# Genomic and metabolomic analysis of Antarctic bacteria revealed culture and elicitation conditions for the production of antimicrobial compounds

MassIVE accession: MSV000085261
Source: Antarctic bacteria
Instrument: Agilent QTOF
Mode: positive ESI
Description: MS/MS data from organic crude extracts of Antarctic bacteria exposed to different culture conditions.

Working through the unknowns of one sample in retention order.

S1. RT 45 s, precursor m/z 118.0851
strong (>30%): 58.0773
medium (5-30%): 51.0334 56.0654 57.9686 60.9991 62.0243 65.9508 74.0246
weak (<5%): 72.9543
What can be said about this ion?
Tentative composition C5H12NO2+.
Annotated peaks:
- 62.0243 CH4NO2+ loss of C4H8
- 74.0246 C2H4NO2+ loss of C3H8

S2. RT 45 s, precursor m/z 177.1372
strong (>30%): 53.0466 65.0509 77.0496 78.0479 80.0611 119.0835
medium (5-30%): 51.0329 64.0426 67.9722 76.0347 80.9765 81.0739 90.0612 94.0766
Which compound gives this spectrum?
Tentative composition C11H17N2+. A better scan would help confirm this. Much of the strong signal is not assigned to this ion.

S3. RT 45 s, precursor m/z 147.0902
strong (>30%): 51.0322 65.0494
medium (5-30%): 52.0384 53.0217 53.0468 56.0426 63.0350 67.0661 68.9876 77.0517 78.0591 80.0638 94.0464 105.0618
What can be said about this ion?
Tentative composition C9H11N2+. A better scan would help confirm this. Much of the strong signal is not assigned to this ion.

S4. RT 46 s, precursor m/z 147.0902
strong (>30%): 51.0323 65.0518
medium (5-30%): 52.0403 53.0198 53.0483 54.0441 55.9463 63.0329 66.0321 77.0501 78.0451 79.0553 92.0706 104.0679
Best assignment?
Tentative composition C9H11N2+. A better scan would help confirm this. Much of the strong signal is not assigned to this ion.

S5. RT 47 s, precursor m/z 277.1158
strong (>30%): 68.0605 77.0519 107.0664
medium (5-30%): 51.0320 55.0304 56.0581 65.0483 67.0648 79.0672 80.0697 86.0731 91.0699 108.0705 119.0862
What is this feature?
Composition C14H17N2O4+; not identified further. A better scan would help confirm this. Much of the strong signal is not assigned to this ion.

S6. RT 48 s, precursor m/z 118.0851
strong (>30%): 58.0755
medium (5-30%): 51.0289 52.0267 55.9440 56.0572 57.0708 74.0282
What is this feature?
Composition C5H12NO2+; not identified further. A better scan would help confirm this. Much of the strong signal is not assigned to this ion.

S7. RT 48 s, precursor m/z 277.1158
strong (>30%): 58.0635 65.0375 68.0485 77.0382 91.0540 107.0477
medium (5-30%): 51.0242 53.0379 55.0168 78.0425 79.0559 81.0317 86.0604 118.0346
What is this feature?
Tentatively cyclo(3-Hydroxy-Pro-Tyr), O=C1NC(Cc2ccc(O)cc2)C(=O)N2CC(O)CC12 or a related isomer (C14H16N2O4, [M+H]+).
Annotated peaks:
- 51.0242 C4H3+
- 53.0379 C4H5+
- 55.0168 C3H3O+
- 58.0635 C3H8N+
- 65.0375 C5H5+
- 68.0485 C4H6N+
- 77.0382 C6H5+
- 81.0317 C5H5O+
- 86.0604 C4H8NO+
- 91.0540 C7H7+
- 107.0477 C7H7O+
Candidates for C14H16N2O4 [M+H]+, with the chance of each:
- 62% cyclo(3-Hydroxy-Pro-Tyr), O=C1NC(Cc2ccc(O)cc2)C(=O)N2CC(O)CC12
- 38% none of these

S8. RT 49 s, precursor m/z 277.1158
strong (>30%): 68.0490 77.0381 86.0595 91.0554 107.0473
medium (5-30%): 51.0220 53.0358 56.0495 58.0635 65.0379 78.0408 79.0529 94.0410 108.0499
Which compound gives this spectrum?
Tentatively cyclo(3-Hydroxy-Pro-Tyr), O=C1NC(Cc2ccc(O)cc2)C(=O)N2CC(O)CC12 or a related isomer (C14H16N2O4, [M+H]+). Likely class: Carboxylic acids and derivatives.
Annotated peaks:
- 51.0220 C4H3+
- 56.0495 C3H6N+
- 58.0635 C3H8N+
- 65.0379 C5H5+
- 68.0490 C4H6N+
- 77.0381 C6H5+
- 79.0529 C6H7+
- 86.0595 C4H8NO+
- 91.0554 C7H7+
- 107.0473 C7H7O+
Candidates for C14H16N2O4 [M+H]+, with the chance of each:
- 62% cyclo(3-Hydroxy-Pro-Tyr), O=C1NC(Cc2ccc(O)cc2)C(=O)N2CC(O)CC12
- 38% none of these

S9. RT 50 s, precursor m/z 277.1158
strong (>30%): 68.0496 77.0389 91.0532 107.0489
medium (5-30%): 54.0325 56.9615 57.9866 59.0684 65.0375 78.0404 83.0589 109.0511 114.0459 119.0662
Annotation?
Tentatively cyclo(3-Hydroxy-Pro-Tyr), O=C1NC(Cc2ccc(O)cc2)C(=O)N2CC(O)CC12 or a related isomer (C14H16N2O4, [M+H]+).
Annotated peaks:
- 54.0325 C3H4N+
- 65.0375 C5H5+
- 68.0496 C4H6N+
- 77.0389 C6H5+
- 83.0589 C4H7N2+
- 91.0532 C7H7+
- 107.0489 C7H7O+
Candidates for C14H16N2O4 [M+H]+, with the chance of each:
- 59% cyclo(3-Hydroxy-Pro-Tyr), O=C1NC(Cc2ccc(O)cc2)C(=O)N2CC(O)CC12
- 41% none of these

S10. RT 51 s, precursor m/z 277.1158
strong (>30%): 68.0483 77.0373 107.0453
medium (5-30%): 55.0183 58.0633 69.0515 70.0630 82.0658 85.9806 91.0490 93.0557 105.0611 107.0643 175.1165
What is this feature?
Tentatively cyclo(3-Hydroxy-Pro-Tyr), O=C1NC(Cc2ccc(O)cc2)C(=O)N2CC(O)CC12 or a related isomer (C14H16N2O4, [M+H]+). Likely class: Carboxylic acids and derivatives. A better scan would help confirm this.
Annotated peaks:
- 55.0183 C3H3O+
- 58.0633 C3H8N+
- 68.0483 C4H6N+
- 77.0373 C6H5+
- 82.0658 C5H8N+
- 91.0490 C2H7N2O2+
- 93.0557 C3H9O3+
- 107.0453 C2H7N2O3+
Candidates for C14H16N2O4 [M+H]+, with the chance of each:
- 57% cyclo(3-Hydroxy-Pro-Tyr), O=C1NC(Cc2ccc(O)cc2)C(=O)N2CC(O)CC12
- 43% none of these

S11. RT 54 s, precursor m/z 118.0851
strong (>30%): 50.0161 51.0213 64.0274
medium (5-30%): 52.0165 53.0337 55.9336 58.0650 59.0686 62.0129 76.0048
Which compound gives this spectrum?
Tentative composition C5H12NO2+.
Annotated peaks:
- 51.0213 C4H3+ loss of CH9NO2
- 52.0165 C3H2N+ loss of C2H10O2
- 58.0650 C3H8N+ loss of C2H4O2

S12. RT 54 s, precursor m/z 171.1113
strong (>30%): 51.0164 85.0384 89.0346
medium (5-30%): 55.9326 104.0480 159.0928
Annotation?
Tentative composition C8H15N2O2+. A better scan would help confirm this.
Annotated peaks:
- 85.0384 C3H5N2O+ loss of C5H10O
- 89.0346 C2H5N2O2+ loss of C6H10
- 104.0480 C7H6N+ loss of CH9NO2

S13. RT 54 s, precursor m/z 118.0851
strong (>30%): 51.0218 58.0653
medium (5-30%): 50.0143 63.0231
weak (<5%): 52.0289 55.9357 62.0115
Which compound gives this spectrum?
Tentative composition C5H12NO2+.
Annotated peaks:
- 51.0218 C4H3+ loss of CH9NO2
- 58.0653 C3H8N+ loss of C2H4O2

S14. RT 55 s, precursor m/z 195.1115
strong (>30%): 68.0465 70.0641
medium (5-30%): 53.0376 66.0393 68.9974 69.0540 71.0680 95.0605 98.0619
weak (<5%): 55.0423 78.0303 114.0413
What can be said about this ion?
[M+H]+ of C10H14N2O2; probably O=C1C2CCCN2C(=O)C2CCCN12 or a near isomer.
Annotated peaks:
- 53.0376 C4H5+
- 68.9974 C3HO2+
- 70.0641 C4H8N+
- 95.0605 C5H7N2+
Candidates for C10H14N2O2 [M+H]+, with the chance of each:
- 72% O=C1C2CCCN2C(=O)C2CCCN12
- 5% C=CCC1NC(=O)C2CCCN2C1=O
- 23% none of these

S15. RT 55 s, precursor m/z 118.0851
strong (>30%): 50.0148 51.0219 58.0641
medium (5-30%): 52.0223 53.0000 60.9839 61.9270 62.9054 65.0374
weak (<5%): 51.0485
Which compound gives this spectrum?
Tentative composition C5H12NO2+.
Annotated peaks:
- 51.0219 C4H3+ loss of CH9NO2
- 58.0641 C3H8N+ loss of C2H4O2
- 65.0374 C5H5+ loss of 2 H2O + NH3

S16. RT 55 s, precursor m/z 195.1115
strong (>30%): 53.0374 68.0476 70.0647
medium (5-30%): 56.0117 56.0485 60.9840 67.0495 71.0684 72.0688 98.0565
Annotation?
[M+H]+ of C10H14N2O2; probably O=C1C2CCCN2C(=O)C2CCCN12 or a near isomer.
Annotated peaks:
- 53.0374 C4H5+
- 56.0117 C2H2NO+
- 56.0485 C3H6N+
- 68.0476 C4H6N+
- 70.0647 C4H8N+
Candidates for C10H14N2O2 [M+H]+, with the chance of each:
- 71% O=C1C2CCCN2C(=O)C2CCCN12
- 5% C=CCC1NC(=O)C2CCCN2C1=O
- 24% none of these

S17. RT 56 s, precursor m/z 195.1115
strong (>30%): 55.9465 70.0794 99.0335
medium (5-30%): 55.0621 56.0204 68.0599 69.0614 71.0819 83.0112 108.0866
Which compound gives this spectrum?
Tentative composition C10H15N2O2+. A better scan would help confirm this. Much of the strong signal is not assigned to this ion.

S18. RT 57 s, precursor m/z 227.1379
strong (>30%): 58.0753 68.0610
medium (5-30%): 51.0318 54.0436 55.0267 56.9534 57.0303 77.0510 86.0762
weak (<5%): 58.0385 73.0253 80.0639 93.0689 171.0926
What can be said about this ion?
Likely formula C11H18N2O3 ([M+H]+, ion C11H19N2O3+). A better scan would help confirm this.

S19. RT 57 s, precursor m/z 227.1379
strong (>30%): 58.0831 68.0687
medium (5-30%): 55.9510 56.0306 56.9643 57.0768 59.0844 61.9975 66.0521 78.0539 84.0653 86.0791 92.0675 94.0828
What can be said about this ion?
Tentative composition C11H19N2O3+. A better scan would help confirm this. Much of the strong signal is not assigned to this ion.

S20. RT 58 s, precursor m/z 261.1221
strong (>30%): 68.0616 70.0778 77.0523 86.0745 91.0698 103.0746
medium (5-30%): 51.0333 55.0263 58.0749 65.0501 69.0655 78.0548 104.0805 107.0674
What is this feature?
Composition C14H17N2O3+; not identified further. A better scan would help confirm this. Much of the strong signal is not assigned to this ion.

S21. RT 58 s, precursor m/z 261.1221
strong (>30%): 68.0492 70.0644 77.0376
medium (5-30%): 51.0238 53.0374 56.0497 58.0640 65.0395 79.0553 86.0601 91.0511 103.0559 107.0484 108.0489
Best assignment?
Tentatively cyclo(tyrosyl-prolyl), O=C1NC(Cc2ccc(O)cc2)C(=O)N2CCCC12 or a related isomer (C14H16N2O3, [M+H]+). Likely class: Carboxylic acids and derivatives.
Annotated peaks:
- 51.0238 C4H3+
- 53.0374 C4H5+
- 56.0497 C3H6N+
- 58.0640 C3H8N+
- 65.0395 C5H5+
- 68.0492 C4H6N+
- 70.0644 C4H8N+
- 77.0376 C6H5+
- 79.0553 C6H7+
- 86.0601 C4H8NO+
- 91.0511 C2H7N2O2+
- 107.0484 C7H7O+
Candidates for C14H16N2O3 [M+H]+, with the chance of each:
- 63% cyclo(tyrosyl-prolyl), O=C1NC(Cc2ccc(O)cc2)C(=O)N2CCCC12
- 3% O=C1C2CCCN2C(=O)C(Cc2ccccc2)N1O (in silico)
- 34% none of these

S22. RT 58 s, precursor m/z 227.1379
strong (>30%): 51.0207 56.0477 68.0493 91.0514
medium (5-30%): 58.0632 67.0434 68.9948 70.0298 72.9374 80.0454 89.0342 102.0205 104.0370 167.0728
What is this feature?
Tentative composition C11H19N2O3+.
Annotated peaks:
- 56.0477 C3H6N+
- 68.0493 C4H6N+
- 70.0298 C3H4NO+
- 89.0342 C2H5N2O2+
- 91.0514 C2H7N2O2+

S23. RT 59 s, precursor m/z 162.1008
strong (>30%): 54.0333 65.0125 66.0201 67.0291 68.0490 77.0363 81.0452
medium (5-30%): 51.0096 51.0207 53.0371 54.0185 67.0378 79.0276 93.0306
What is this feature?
Tentative composition C9H12N3+. A better scan would help confirm this.
Annotated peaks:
- 53.0371 C4H5+
- 54.0333 C3H4N+
- 65.0125 C3HN2+ loss of C6H11N
- 67.0291 C3H3N2+ loss of C6H9N
- 68.0490 C4H6N+ loss of C5H6N2
- 79.0276 C4H3N2+ loss of C5H9N
- 81.0452 C4H5N2+ loss of C5H7N

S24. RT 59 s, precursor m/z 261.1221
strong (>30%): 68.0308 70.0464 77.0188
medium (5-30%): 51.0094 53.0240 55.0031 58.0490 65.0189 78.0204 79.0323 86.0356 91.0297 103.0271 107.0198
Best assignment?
Composition C14H17N2O3+; not identified further. A better scan would help confirm this. Much of the strong signal is not assigned to this ion.

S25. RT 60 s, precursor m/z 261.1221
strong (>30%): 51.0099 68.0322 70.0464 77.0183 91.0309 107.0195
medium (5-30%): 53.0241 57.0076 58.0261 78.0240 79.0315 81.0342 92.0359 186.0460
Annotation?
Composition C14H17N2O3+; not identified further. A better scan would help confirm this. Much of the strong signal is not assigned to this ion.

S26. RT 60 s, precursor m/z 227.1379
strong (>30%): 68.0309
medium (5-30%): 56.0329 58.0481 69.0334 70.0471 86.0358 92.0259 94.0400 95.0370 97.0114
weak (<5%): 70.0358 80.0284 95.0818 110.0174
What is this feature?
Composition C11H19N2O3+; not identified further. A better scan would help confirm this. Much of the strong signal is not assigned to this ion.

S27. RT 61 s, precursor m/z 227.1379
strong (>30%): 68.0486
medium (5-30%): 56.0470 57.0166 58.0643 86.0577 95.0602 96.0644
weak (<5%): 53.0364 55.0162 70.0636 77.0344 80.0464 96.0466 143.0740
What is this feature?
Tentatively cyclo(L-Leu-L-4-Hyp), CC(C)CC1NC(=O)C2CC(O)CN2C1=O or a related isomer (C11H18N2O3, [M+H]+). Likely class: Carboxylic acids and derivatives.
Annotated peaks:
- 55.0162 C3H3O+
- 58.0643 C3H8N+
- 68.0486 C4H6N+
- 95.0602 C5H7N2+
Candidates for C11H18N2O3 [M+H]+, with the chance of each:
- 22% cyclo(L-Leu-L-4-Hyp), CC(C)CC1NC(=O)C2CC(O)CN2C1=O
- 6% CC(C)CC1NC(=O)C2C(O)CCN2C1=O
- 4% CCC(C)C1NC(=O)C2CC(O)CN2C1=O
- 4% CCC(C)C1NC(=O)C2C(O)CCN2C1=O
- 64% none of these

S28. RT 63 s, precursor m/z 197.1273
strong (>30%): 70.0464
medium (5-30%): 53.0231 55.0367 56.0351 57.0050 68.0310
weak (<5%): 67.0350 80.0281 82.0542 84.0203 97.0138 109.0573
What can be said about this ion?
Tentative composition C10H17N2O2+. A better scan would help confirm this. Much of the strong signal is not assigned to this ion.

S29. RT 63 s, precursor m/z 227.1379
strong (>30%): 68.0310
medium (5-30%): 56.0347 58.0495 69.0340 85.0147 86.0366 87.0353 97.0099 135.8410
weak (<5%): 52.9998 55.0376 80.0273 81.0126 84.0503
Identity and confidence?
Composition C11H19N2O3+; not identified further. A better scan would help confirm this. Much of the strong signal is not assigned to this ion.
